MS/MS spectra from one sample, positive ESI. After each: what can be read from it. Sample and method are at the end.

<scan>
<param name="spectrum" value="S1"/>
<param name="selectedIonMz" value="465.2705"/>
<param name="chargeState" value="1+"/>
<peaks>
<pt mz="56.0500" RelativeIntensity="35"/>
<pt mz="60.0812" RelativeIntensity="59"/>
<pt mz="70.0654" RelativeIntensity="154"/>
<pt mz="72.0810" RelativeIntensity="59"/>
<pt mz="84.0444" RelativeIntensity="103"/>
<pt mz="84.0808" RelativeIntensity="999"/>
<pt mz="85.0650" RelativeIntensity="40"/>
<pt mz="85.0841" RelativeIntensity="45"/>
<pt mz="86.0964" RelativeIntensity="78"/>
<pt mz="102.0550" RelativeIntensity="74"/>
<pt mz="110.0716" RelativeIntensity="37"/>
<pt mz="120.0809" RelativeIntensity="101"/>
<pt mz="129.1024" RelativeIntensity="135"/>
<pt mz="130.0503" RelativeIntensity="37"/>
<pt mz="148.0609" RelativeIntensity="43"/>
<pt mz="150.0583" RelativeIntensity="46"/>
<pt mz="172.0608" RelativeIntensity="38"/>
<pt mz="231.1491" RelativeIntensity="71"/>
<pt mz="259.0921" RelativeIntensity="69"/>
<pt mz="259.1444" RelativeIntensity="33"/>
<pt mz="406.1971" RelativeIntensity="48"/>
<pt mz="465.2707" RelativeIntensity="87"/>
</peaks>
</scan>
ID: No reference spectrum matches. Candidate ion formulas, none certain: C23H37N4O6+ 0.23. Small ions: 129.1024 C6H13N2O+, 120.0809 C8H10N+, 102.0550 C4H8NO2+, 86.0964 C5H12N+, 84.0808 C5H10N+, 84.0444 C4H6NO+, 72.0810 C4H10N+, 70.0654 C4H8N+, 60.0812 C3H10N+. RT 0.5 min.

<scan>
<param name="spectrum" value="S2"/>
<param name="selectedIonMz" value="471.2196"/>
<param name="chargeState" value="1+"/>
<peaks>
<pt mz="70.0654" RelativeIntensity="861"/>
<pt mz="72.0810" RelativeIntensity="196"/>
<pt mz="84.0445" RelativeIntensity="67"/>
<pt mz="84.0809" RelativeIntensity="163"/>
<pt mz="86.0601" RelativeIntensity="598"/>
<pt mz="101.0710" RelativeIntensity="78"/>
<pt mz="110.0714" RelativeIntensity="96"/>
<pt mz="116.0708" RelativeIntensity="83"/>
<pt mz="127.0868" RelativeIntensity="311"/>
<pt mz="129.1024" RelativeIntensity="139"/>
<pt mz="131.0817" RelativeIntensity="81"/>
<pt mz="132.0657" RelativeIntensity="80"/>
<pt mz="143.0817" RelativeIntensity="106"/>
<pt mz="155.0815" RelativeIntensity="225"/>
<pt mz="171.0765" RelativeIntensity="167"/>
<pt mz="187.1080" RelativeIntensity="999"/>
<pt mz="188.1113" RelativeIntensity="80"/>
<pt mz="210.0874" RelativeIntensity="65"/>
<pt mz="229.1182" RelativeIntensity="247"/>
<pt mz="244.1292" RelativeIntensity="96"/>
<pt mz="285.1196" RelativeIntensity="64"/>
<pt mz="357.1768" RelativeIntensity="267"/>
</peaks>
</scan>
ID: C19H31N6O8+; most likely C19H30N6O8 as [M+H]+. No structure assigned. Confidence 0.78. RT 0.3 min.
Assigned peaks: 357.1768 = C15H25N4O6+ (C4H6N2O2 lost) | 285.1196 = C11H17N4O5+ (C8H14N2O3 lost) | 244.1292 = C10H18N3O4+ | 229.1182 = C10H17N2O4+ | 210.0874 = C9H12N3O3+ | 187.1080 = C8H15N2O3+ | 171.0765 = C7H11N2O3+ | 155.0815 = C7H11N2O2+ | 143.0817 = C6H11N2O2+ | 132.0657 = C5H10NO3+ | 131.0817 = C5H11N2O2+ | 129.1024 = C6H13N2O+ | 127.0868 = C6H11N2O+ | 116.0708 = C5H10NO2+ | 110.0714 = C5H8N3+ | 101.0710 = C4H9N2O+ | 86.0601 = C4H8NO+ | 84.0809 = C5H10N+ | 84.0445 = C4H6NO+ | 72.0810 = C4H10N+ | 70.0654 = C4H8N+

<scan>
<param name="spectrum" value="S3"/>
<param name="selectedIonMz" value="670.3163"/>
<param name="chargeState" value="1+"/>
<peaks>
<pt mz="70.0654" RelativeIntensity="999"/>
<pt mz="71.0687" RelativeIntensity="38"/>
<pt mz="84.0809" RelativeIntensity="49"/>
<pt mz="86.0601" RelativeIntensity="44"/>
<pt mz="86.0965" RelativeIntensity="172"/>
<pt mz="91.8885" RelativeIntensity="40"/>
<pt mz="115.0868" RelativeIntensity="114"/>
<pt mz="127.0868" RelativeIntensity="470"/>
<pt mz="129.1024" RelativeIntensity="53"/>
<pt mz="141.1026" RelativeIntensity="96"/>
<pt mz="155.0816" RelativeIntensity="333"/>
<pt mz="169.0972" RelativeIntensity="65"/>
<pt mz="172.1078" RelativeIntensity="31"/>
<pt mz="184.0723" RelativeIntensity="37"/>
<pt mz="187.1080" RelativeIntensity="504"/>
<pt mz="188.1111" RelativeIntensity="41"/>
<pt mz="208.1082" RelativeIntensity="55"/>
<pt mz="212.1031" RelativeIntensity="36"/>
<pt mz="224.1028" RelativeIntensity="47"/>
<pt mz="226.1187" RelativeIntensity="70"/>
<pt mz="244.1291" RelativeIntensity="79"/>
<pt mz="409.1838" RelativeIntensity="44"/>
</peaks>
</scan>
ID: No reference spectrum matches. Formula: undetermined. Small ions: 169.0972 C8H13N2O2+, 155.0816 C7H11N2O2+, 141.1026 C7H13N2O+, 129.1024 C6H13N2O+, 127.0868 C6H11N2O+, 115.0868 C5H11N2O+, 86.0965 C5H12N+, 70.0654 C4H8N+. RT 0.5 min.

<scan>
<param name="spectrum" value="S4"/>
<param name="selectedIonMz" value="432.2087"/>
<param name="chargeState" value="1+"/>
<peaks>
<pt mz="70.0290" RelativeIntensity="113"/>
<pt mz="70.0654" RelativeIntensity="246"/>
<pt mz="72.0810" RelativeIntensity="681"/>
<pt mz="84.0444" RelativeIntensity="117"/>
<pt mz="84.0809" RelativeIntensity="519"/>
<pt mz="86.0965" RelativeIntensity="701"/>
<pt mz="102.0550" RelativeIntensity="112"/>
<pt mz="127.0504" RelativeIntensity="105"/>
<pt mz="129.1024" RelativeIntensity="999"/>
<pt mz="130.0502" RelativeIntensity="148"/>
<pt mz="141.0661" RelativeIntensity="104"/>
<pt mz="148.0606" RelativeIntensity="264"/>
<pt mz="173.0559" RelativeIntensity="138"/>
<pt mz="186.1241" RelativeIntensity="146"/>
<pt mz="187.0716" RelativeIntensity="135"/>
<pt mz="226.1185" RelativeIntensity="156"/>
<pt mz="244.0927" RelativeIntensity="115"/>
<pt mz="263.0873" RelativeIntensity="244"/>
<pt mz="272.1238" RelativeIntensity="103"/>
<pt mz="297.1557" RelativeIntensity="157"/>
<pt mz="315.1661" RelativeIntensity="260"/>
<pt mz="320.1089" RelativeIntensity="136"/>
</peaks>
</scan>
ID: C17H30N5O8+; most likely C17H29N5O8 as [M+H]+. No structure assigned. This scan alone may not settle the call. Confidence 0.93. RT 0.4 min.
Assigned peaks: 320.1089 = C11H18N3O8+ (C6H12N2 lost) | 315.1661 = C13H23N4O5+ (C4H7NO3 lost) | 272.1238 = C11H18N3O5+ (C6H12N2O3 lost) | 263.0873 = C9H15N2O7+ (C8H15N3O lost) | 244.0927 = C9H14N3O5+ (C8H16N2O3 lost) | 226.1185 = C10H16N3O3+ | 187.0716 = C7H11N2O4+ | 186.1241 = C8H16N3O2+ | 173.0559 = C6H9N2O4+ | 148.0606 = C5H10NO4+ | 141.0661 = C6H9N2O2+ | 130.0502 = C5H8NO3+ | 129.1024 = C6H13N2O+ | 127.0504 = C5H7N2O2+ | 102.0550 = C4H8NO2+ | 86.0965 = C5H12N+ | 84.0809 = C5H10N+ | 84.0444 = C4H6NO+ | 72.0810 = C4H10N+ | 70.0654 = C4H8N+ | 70.0290 = C3H4NO+

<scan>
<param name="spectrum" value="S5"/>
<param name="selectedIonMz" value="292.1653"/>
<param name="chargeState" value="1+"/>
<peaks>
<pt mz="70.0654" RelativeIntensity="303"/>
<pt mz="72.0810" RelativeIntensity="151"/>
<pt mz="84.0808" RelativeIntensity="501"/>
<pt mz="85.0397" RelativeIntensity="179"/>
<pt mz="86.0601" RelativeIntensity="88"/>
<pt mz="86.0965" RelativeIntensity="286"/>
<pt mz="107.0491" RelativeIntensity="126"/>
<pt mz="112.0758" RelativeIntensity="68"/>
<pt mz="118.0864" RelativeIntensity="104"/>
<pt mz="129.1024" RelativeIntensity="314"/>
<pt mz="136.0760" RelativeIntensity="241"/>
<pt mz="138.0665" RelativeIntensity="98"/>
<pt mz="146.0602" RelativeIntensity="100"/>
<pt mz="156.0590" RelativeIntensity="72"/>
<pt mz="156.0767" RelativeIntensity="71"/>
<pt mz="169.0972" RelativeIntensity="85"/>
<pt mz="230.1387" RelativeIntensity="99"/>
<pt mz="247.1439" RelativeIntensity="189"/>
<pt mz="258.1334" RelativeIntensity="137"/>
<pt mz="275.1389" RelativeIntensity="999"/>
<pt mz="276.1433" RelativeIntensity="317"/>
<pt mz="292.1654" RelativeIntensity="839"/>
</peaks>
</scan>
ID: Best ion formula, uncertain: C15H22N3O3+. This ion alone may not settle the call. Confidence 0.85. RT 0.4 min.
Assigned peaks: 292.1654 = precursor | 275.1389 = C15H19N2O3+ (NH3 lost) | 247.1439 = C14H19N2O2+ (CH3NO lost) | 169.0972 = C8H13N2O2+ (C7H9NO lost) | 156.0767 = C6H10N3O2+ (C9H12O lost) | 146.0602 = C9H8NO+ (C6H14N2O2 lost) | 138.0665 = C6H8N3O+ (C9H14O2 lost) | 136.0760 = C8H10NO+ (C7H12N2O2 lost) | 129.1024 = C6H13N2O+ (C9H9NO2 lost) | 118.0864 = C5H12NO2+ (C10H10N2O lost) | 112.0758 = C6H10NO+ (C9H12N2O2 lost) | 107.0491 = C7H7O+ (C8H15N3O2 lost) | 86.0965 = C5H12N+ | 86.0601 = C4H8NO+ | 85.0397 = C3H5N2O+ | 84.0808 = C5H10N+ | 72.0810 = C4H10N+ | 70.0654 = C4H8N+

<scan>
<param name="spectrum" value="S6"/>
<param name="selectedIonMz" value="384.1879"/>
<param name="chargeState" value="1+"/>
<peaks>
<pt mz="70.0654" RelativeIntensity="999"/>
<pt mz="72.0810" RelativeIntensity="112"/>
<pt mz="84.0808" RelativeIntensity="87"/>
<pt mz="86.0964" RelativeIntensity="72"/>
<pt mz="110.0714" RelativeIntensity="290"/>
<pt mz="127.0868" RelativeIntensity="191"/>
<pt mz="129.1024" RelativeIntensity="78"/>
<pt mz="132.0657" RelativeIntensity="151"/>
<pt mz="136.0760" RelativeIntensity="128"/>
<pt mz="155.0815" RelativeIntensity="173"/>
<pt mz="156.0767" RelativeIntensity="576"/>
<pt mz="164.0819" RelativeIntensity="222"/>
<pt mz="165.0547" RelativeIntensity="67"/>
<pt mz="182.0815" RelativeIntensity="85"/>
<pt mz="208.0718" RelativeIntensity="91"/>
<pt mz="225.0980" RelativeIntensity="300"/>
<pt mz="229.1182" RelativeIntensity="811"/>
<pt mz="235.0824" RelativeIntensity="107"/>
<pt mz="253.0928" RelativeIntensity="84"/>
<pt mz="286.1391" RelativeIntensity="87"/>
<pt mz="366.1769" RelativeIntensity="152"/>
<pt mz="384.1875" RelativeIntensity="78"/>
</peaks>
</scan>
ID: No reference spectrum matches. Candidate ion formulas, none certain: C16H26N5O6+ 0.69. The first would be C16H25N5O6 as [M+H]+. Under C16H26N5O6+: fragment formulas: 366.1769 C16H24N5O5+, 286.1391 C12H20N3O5+, 253.0928 C10H13N4O4+, 235.0824 C10H11N4O3+, 229.1182 C10H17N2O4+, 225.0980 C9H13N4O3+, 208.0718 C9H10N3O3+, 182.0815 C9H12NO3+, 165.0547 C9H9O3+, 164.0819 C8H10N3O+, 156.0767 C6H10N3O2+, 155.0815 C7H11N2O2+, 136.0760 C8H10NO+, 132.0657 C5H10NO3+, 129.1024 C6H13N2O+, 127.0868 C6H11N2O+, 110.0714 C5H8N3+, 86.0964 C5H12N+, 84.0808 C5H10N+, 72.0810 C4H10N+, 70.0654 C4H8N+. Mass differences fit H2O to 366.1769. RT 0.5 min.

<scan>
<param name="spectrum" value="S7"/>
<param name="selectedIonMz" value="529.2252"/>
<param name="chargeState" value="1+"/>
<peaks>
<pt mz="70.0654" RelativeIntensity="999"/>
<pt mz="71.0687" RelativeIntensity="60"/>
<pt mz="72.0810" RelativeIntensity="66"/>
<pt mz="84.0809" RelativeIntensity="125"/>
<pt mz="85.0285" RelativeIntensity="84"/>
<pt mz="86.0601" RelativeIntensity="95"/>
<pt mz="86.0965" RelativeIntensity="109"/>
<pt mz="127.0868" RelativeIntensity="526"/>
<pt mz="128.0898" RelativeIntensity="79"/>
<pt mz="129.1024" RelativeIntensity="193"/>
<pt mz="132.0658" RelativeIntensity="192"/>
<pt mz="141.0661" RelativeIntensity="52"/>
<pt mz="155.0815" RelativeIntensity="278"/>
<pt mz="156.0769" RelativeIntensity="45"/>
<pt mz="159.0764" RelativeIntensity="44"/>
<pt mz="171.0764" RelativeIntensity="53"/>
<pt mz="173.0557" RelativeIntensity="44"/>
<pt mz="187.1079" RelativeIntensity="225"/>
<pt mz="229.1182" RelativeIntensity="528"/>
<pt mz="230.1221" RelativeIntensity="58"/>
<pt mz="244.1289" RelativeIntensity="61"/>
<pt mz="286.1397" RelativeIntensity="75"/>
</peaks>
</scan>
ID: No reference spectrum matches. Candidate ion formulas, none certain: C21H33N6O10+ 0.10. Small ions: 171.0764 C7H11N2O3+, 155.0815 C7H11N2O2+, 141.0661 C6H9N2O2+, 132.0658 C5H10NO3+, 129.1024 C6H13N2O+, 127.0868 C6H11N2O+, 86.0965 C5H12N+, 86.0601 C4H8NO+, 85.0285 C4H5O2+, 84.0809 C5H10N+, 72.0810 C4H10N+, 70.0654 C4H8N+. RT 0.4 min.

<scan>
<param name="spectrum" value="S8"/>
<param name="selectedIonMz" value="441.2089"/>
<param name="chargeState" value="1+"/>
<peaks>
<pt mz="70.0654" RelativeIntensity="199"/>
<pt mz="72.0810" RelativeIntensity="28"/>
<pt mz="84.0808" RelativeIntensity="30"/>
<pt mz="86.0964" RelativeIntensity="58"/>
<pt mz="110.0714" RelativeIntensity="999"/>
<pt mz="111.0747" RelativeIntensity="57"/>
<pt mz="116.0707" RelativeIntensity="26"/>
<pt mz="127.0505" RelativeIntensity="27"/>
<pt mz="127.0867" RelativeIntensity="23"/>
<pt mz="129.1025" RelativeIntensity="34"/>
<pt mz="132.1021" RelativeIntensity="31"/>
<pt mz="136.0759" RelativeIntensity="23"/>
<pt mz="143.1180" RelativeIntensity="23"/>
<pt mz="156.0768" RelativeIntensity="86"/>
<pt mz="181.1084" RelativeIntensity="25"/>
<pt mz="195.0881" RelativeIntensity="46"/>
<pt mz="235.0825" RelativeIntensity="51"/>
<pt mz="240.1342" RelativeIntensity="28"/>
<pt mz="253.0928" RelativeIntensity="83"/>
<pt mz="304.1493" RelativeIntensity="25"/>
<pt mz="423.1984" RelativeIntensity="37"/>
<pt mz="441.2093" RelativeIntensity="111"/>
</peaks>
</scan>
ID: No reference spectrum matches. Candidate ion formulas, none certain: C18H29N6O7+ 0.25. Small ions: 156.0768 C6H10N3O2+, 110.0714 C5H8N3+, 86.0964 C5H12N+, 70.0654 C4H8N+. RT 0.5 min.

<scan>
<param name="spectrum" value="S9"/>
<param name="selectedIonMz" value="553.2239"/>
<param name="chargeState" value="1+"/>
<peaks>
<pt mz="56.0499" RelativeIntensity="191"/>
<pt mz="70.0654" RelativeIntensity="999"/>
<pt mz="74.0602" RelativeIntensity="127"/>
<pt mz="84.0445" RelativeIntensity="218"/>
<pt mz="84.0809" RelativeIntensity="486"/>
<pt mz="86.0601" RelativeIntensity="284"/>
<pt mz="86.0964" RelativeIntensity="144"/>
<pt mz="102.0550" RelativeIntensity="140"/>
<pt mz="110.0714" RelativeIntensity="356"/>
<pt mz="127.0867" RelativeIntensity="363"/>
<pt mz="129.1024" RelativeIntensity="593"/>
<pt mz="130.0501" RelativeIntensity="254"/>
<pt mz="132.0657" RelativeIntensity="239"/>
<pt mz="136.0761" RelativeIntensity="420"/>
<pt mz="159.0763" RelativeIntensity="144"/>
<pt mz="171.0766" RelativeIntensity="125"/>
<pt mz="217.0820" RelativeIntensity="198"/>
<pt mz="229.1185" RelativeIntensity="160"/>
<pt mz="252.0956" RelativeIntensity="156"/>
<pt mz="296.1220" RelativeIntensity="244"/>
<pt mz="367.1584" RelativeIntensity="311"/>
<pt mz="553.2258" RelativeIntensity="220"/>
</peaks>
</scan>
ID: C21H34N6NaO10+; most likely C21H34N6O10 as [M+Na]+. No structure assigned. This ion alone may not settle the call. Confidence 0.76. RT 0.5 min.
Assigned peaks: 553.2258 = precursor | 296.1220 = C11H19N3NaO5+ | 252.0956 = C9H15N3NaO4+ | 229.1185 = C10H17N2O4+ | 171.0766 = C7H11N2O3+ | 159.0763 = C6H11N2O3+ | 136.0761 = C8H10NO+ | 132.0657 = C5H10NO3+ | 130.0501 = C5H8NO3+ | 129.1024 = C6H13N2O+ | 127.0867 = C6H11N2O+ | 110.0714 = C5H8N3+ | 102.0550 = C4H8NO2+ | 86.0964 = C5H12N+ | 86.0601 = C4H8NO+ | 84.0809 = C5H10N+ | 84.0445 = C4H6NO+ | 74.0602 = C3H8NO+ | 70.0654 = C4H8N+ | 56.0499 = C3H6N+

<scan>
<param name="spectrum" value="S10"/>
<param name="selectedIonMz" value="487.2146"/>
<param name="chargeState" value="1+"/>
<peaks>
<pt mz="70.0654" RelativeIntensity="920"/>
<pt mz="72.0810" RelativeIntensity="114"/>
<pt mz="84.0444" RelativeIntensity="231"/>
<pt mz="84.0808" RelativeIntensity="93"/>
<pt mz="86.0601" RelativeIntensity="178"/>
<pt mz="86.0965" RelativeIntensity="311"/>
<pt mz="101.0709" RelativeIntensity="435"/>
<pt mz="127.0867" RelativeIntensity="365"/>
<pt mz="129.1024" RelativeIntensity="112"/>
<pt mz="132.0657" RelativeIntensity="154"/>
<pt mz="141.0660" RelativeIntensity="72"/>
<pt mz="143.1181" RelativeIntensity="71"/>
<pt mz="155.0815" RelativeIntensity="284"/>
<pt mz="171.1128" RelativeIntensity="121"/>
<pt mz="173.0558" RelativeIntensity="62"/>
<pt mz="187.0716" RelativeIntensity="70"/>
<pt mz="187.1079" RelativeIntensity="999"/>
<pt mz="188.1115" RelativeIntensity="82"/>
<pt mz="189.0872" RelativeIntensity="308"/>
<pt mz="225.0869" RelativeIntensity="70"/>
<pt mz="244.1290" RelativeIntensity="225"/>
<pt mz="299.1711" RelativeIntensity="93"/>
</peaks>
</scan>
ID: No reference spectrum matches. Candidate ion formulas, none certain: C18H35N2O13+ 0.18. Small ions: 173.0558 C6H9N2O4+, 171.1128 C8H15N2O2+, 155.0815 C7H11N2O2+, 143.1181 C7H15N2O+, 141.0660 C6H9N2O2+, 132.0657 C5H10NO3+, 129.1024 C6H13N2O+, 127.0867 C6H11N2O+, 101.0709 C4H9N2O+, 86.0965 C5H12N+, 86.0601 C4H8NO+, 84.0808 C5H10N+, 84.0444 C4H6NO+, 72.0810 C4H10N+, 70.0654 C4H8N+. RT 0.4 min.

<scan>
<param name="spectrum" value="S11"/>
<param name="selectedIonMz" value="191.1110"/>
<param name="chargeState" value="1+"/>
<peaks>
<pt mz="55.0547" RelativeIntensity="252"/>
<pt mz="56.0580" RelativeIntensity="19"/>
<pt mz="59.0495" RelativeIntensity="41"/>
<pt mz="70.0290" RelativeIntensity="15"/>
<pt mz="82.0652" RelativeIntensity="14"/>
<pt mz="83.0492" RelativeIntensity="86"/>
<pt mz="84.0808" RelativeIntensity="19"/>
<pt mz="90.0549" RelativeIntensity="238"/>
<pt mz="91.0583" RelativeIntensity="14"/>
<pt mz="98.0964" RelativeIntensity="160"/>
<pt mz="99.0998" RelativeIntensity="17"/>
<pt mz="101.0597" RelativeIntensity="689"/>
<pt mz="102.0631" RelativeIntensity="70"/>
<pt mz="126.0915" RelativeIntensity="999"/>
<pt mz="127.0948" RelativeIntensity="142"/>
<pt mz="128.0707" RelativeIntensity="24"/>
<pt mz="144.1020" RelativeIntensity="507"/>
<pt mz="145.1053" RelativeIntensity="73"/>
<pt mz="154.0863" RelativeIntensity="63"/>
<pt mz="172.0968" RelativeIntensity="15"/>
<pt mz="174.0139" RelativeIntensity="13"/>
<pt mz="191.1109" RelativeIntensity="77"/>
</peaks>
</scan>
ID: The ion is C8H16NO4+. Likely class: Carboxylic acids and derivatives. What was isolated is the M+1 isotope of that ion. Confidence 0.98. RT 0.3 min.

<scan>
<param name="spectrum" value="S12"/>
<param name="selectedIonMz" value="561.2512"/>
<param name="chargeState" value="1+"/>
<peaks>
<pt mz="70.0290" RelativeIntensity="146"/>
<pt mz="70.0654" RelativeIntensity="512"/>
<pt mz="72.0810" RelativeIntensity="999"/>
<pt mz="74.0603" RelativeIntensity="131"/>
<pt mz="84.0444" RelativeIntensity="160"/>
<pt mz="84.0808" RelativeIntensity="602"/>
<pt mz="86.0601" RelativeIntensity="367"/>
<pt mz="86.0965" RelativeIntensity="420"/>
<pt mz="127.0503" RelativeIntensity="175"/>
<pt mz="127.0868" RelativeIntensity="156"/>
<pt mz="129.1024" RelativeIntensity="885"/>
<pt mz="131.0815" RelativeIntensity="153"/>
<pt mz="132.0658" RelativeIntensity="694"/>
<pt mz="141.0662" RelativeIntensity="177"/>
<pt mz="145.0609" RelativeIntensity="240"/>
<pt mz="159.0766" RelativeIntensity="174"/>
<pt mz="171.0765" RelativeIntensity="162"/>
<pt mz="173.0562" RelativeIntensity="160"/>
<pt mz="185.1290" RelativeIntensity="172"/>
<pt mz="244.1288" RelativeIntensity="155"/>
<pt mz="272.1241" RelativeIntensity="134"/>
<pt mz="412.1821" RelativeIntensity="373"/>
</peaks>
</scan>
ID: Best ion formula, uncertain: C22H37N6O11+. This ion alone may not settle the call. Confidence 0.54. RT 0.5 min.
Assigned peaks: 272.1241 = C11H18N3O5+ | 244.1288 = C10H18N3O4+ | 185.1290 = C9H17N2O2+ | 171.0765 = C7H11N2O3+ | 159.0766 = C6H11N2O3+ | 145.0609 = C5H9N2O3+ | 141.0662 = C6H9N2O2+ | 132.0658 = C5H10NO3+ | 131.0815 = C5H11N2O2+ | 129.1024 = C6H13N2O+ | 127.0868 = C6H11N2O+ | 127.0503 = C5H7N2O2+ | 86.0965 = C5H12N+ | 86.0601 = C4H8NO+ | 84.0808 = C5H10N+ | 84.0444 = C4H6NO+ | 74.0603 = C3H8NO+ | 72.0810 = C4H10N+ | 70.0654 = C4H8N+ | 70.0290 = C3H4NO+

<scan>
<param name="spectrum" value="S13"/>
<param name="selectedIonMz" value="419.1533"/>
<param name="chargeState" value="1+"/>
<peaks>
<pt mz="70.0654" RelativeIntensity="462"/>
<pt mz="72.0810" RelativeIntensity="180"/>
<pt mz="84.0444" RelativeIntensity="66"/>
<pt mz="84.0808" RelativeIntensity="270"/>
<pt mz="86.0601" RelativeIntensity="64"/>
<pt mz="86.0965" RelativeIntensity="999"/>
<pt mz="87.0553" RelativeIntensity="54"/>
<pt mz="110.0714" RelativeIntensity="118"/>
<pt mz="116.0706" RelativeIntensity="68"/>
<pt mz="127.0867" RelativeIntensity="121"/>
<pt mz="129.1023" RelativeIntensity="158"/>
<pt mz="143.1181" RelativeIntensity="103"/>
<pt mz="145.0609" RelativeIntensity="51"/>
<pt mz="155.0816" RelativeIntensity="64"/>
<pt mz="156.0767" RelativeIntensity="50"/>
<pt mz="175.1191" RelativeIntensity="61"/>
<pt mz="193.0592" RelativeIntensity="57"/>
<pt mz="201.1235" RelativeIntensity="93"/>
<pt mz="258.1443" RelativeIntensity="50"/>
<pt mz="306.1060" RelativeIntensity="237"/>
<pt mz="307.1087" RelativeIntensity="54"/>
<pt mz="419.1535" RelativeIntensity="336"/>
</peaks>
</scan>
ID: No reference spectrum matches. Candidate ion formulas, none certain: C14H23N6O9+ 0.09. Small ions: 156.0767 C6H10N3O2+, 155.0816 C7H11N2O2+, 145.0609 C5H9N2O3+, 143.1181 C7H15N2O+, 129.1023 C6H13N2O+, 127.0867 C6H11N2O+, 116.0706 C5H10NO2+, 110.0714 C5H8N3+, 87.0553 C3H7N2O+, 86.0965 C5H12N+, 86.0601 C4H8NO+, 84.0808 C5H10N+, 84.0444 C4H6NO+, 72.0810 C4H10N+, 70.0654 C4H8N+. RT 0.5 min.

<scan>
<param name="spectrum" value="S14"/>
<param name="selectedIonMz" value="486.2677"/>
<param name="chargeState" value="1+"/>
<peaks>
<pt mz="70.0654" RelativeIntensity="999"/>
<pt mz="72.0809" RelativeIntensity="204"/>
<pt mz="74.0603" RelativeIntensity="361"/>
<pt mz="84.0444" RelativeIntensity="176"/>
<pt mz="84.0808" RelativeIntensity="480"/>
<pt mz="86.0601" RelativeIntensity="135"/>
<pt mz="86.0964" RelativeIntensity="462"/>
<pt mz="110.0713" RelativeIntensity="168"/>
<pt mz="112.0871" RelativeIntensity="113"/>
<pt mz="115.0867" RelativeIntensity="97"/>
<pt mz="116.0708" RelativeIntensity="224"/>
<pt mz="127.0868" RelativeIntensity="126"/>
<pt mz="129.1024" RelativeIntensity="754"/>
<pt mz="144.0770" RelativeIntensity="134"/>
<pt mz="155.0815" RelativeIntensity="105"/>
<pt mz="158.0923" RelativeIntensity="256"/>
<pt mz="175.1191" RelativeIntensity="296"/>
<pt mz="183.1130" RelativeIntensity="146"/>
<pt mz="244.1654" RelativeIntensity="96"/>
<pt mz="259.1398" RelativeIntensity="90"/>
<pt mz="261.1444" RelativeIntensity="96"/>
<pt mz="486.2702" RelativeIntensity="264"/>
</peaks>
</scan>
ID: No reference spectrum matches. Formula: undetermined. Small ions: 158.0923 C6H12N3O2+, 155.0815 C7H11N2O2+, 144.0770 C5H10N3O2+, 129.1024 C6H13N2O+, 127.0868 C6H11N2O+, 116.0708 C5H10NO2+, 115.0867 C5H11N2O+, 112.0871 C5H10N3+, 110.0713 C5H8N3+, 86.0964 C5H12N+, 86.0601 C4H8NO+, 84.0808 C5H10N+, 84.0444 C4H6NO+, 74.0603 C3H8NO+, 72.0809 C4H10N+, 70.0654 C4H8N+. RT 0.5 min.

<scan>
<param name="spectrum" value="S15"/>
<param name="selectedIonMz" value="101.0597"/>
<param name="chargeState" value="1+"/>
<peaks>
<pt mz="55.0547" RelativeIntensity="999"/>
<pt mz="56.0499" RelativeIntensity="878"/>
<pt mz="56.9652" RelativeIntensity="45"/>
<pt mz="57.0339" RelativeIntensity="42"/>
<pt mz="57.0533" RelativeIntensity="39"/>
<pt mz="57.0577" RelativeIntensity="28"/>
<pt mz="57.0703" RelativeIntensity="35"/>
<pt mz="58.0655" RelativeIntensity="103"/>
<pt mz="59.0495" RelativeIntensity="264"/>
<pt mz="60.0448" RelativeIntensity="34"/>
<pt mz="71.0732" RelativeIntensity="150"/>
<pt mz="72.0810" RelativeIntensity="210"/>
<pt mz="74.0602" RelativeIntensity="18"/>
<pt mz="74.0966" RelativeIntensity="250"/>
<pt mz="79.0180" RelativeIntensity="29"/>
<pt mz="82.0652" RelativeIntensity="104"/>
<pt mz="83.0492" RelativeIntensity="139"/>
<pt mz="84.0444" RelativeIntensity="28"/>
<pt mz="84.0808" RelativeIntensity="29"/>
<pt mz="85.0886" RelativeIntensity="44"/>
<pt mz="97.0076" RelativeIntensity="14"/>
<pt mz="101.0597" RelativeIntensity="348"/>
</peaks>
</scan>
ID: The ion is C5H9O2+. May be an in-source fragment. RT 0.4 min.

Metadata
Sample origin: Clostridium sporogenes
Instrument: Q Exactive
Preparation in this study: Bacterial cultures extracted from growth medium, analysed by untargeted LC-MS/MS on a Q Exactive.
Run details: material: bacterial culture; treatment: no bile acids (control); strain: G000007625 | Clostridium sporogenes ATCC 15579; time: 72 h
Dataset: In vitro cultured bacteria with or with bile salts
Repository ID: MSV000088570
